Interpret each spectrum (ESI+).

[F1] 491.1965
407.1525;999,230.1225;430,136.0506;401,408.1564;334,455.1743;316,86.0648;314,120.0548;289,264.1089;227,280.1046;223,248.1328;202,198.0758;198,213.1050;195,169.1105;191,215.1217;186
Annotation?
Mass differences fit 2 H2O to 455.1743. By mass alone: 120.0548 C6H6N3+. No confident formula. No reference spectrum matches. RT 2.1 min.

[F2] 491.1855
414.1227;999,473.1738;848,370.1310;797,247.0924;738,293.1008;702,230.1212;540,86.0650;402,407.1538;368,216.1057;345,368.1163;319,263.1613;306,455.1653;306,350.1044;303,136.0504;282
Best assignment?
Mass differences fit H2O to 473.1738. Formula candidates: C24H31N2O7S+ 0.48; C23H29FN4O5P+ 0.11. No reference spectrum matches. RT 2.4 min.

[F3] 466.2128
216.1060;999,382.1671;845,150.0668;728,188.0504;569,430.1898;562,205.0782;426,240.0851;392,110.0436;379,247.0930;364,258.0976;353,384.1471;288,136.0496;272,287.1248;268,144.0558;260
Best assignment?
Mass differences fit 2 H2O to 430.1898. No confident formula. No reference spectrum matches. RT 2.1 min.

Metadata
Organism or sample type: Amanita silvicola
Acquired on: impact HD
Sample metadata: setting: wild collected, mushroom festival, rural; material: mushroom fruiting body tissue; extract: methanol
Data set: Mount Pisgah Mushrooms 2019 Samples
